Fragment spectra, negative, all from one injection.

Scan(spectrum="F1", precursor_mz=594.3415, ions=[(55.0186, 4), (71.0137, 6, "C3H3O2-"), (78.9590, 15, "O3P-"), (99.0088, 100, "C4H3O3-"), (101.0245, 10, "C4H5O3-"), (122.9853, 35, "C2H4O4P-"), (131.0350, 20, "C5H7O4-"), (152.9956, 8), (255.2327, 51), (256.2359, 4)])
Call: Probably PC 20:1;O2, C28H54NO10P, as [M-H]-. Energy setting: 27.5.

Scan(spectrum="F2", precursor_mz=850.5618, ions=[(61.9883, 100), (78.9590, 16, "O3P-"), (146.9659, 54), (255.2331, 88), (283.2423, 20, "C21H31-"), (327.2343, 29)])
Call: Best ion formula, uncertain: C47H81NO10P-. A better scan would help confirm this. Energy setting: 27.5.

Scan(spectrum="F3", precursor_mz=594.3412, ions=[(55.0187, 4), (59.0136, 5, "C2H3O2-"), (71.0137, 5, "C3H3O2-"), (78.9590, 17, "O3P-"), (87.0450, 5, "C4H7O2-"), (99.0088, 100, "C4H3O3-"), (101.0242, 6, "C4H5O3-"), (115.0400, 17, "C5H7O3-"), (122.9853, 32, "C2H4O4P-"), (131.0350, 31, "C5H7O4-"), (141.0556, 4, "C7H9O3-"), (152.9958, 10), (255.2329, 60), (256.2362, 3)])
Call: Probably PC 20:1;O2, C28H54NO10P, as [M-H]-. Energy setting: 27.5.

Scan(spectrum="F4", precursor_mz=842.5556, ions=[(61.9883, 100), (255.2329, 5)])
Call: Best ion formula, uncertain: C45H81NO11P-. Energy setting: 27.5.

Scan(spectrum="F5", precursor_mz=780.5184, ions=[(59.0137, 8, "C2H3O2-"), (61.9883, 54), (72.9931, 4), (75.0087, 4, "C2H3O3-"), (78.9590, 23, "O3P-"), (115.0033, 4), (146.9659, 6), (152.9958, 13), (182.0220, 6, "C4H9NO5P-"), (255.2330, 100), (259.2426, 10, "C19H31-"), (269.2108, 6), (281.2486, 4), (286.8988, 4), (303.2327, 78, "C20H31O2-"), (328.8937, 4), (480.0962, 4), (699.0376, 4)])
Call: Best ion formula, uncertain: C43H75NO9P-. Energy setting: 27.5.

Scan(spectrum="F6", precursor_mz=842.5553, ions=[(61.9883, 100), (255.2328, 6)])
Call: Best ion formula, uncertain: C45H81NO11P-. Energy setting: 27.5.

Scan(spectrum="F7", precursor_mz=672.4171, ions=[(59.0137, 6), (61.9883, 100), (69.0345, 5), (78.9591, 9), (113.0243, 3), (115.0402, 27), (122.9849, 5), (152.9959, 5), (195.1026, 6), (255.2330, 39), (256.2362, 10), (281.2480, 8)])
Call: No formula scored well. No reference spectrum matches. Energy setting: 27.5.

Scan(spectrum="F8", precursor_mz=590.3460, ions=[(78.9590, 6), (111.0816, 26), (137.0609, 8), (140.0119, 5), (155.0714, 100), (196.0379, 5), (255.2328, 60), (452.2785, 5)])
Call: Candidate ion formulas, none certain: C29H53NO9P- (93% of fragment height). Top candidate: [M-H]- of C29H54NO9P. Under C29H53NO9P-: main product ions: 452.2785 C21H43NO7P-, 196.0379 C5H11NO5P-, 155.0714 C8H11O3-, 140.0119 C2H7NO4P-, 137.0609 C8H9O2-, 111.0816 C7H11O-, 78.9590 O3P-. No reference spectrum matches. Energy setting: 27.5.

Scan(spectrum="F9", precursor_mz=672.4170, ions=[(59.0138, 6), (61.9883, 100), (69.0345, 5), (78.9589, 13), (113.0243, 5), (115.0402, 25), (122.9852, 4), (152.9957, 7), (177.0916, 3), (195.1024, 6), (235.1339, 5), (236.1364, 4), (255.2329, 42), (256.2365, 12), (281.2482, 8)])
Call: Candidate ion formulas, none certain: C35H64NO7P2- (85% of fragment height). Under C35H64NO7P2-: main product ions: 281.2482 C18H33O2-, 235.1339 C14H19O3-, 195.1024 C11H15O3-, 115.0402 C5H7O3-, 113.0243 C5H5O3-, 78.9589 O3P-, 69.0345 C4H5O-, 59.0138 C2H3O2-. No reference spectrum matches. Energy setting: 27.5.

Scan(spectrum="F10", precursor_mz=616.4708, ions=[(61.9883, 8), (69.0344, 6, "C4H5O-"), (78.9590, 50, "O3P-"), (96.9696, 11, "H2O4P-"), (109.0659, 9, "C7H9O-"), (111.0452, 4), (111.0815, 27, "C7H11O-"), (122.9853, 4, "C2H4O4P-"), (127.0764, 3), (137.0610, 8, "C8H9O2-"), (137.0972, 12, "C9H13O-"), (140.0118, 7, "C2H7NO4P-"), (152.9958, 8), (155.0714, 100, "C8H11O3-"), (163.0764, 7, "C10H11O2-"), (181.0870, 18, "C10H13O3-"), (196.0373, 7, "C5H11NO5P-"), (255.2327, 43), (256.2365, 4), (281.2484, 48, "C18H33O2-"), (478.2950, 3)])
Call: Probably CerP 34:1;O2, C34H68NO6P, as [M-H]-. Energy setting: 27.5.

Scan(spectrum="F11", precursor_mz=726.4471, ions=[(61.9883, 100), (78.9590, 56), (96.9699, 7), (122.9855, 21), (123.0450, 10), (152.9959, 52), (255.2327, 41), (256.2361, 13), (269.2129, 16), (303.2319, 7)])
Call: Candidate ion formulas, none certain: C35H70NO10P2- (93% of fragment height). Under C35H70NO10P2-: main product ions: 303.2319 C20H31O2-, 269.2129 C16H29O3-, 123.0450 C7H7O2-, 122.9855 C2H4O4P-, 96.9699 H2O4P-, 78.9590 O3P-. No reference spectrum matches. Energy setting: 27.5.

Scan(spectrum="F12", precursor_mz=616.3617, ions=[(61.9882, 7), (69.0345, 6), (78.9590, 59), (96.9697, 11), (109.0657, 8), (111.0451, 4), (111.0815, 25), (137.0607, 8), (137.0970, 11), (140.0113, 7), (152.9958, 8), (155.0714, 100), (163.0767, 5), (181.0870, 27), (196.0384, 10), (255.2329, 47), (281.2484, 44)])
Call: Candidate ion formulas, none certain: C31H55NO9P- (100% of fragment height). Top candidate: [M-H]- of C31H56NO9P. Under C31H55NO9P-: main product ions: 281.2484 C18H33O2-, 196.0384 C5H11NO5P-, 181.0870 C10H13O3-, 163.0767 C10H11O2-, 155.0714 C8H11O3-, 140.0113 C2H7NO4P-, 137.0970 C9H13O-, 137.0607 C8H9O2-, 111.0815 C7H11O-, 109.0657 C7H9O-, 96.9697 H2O4P-, 78.9590 O3P-, 69.0345 C4H5O-. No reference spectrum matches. Energy setting: 27.5.

Scan(spectrum="F13", precursor_mz=576.3303, ions=[(59.0138, 26, "C2H3O2-"), (78.9590, 11, "O3P-"), (97.0658, 4, "C6H9O-"), (113.0246, 5, "C5H5O3-"), (115.0401, 100, "C5H7O3-"), (140.0117, 5, "C2H7NO4P-"), (141.0557, 23, "C7H9O3-"), (152.9956, 5), (196.0376, 5, "C5H11NO5P-"), (255.2327, 29), (256.2357, 4), (281.2485, 36, "C18H33O2-")])
Call: C28H51NO9P-; most likely C28H52NO9P as [M-H]-. No structure assigned. Class: Glycerophospholipids. Energy setting: 27.5.

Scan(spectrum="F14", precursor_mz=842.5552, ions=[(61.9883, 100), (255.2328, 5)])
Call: Best ion formula, uncertain: C45H81NO11P-. Energy setting: 27.5.

Scan(spectrum="F15", precursor_mz=618.4868, ions=[(61.9882, 4), (78.9590, 100, "O3P-"), (96.9697, 28, "H2O4P-"), (111.0814, 7, "C7H11O-"), (122.9852, 9, "C2H4O4P-"), (141.0557, 5, "C7H9O3-"), (152.9957, 9), (155.0715, 15, "C8H11O3-"), (171.1026, 15, "C9H15O3-"), (183.1026, 30, "C10H15O3-"), (255.2330, 48), (256.2364, 5), (618.4824, 9, "C34H69NO6P- (precursor)")])
Call: Best ion formula, uncertain: C34H69NO6P-. Energy setting: 27.5.
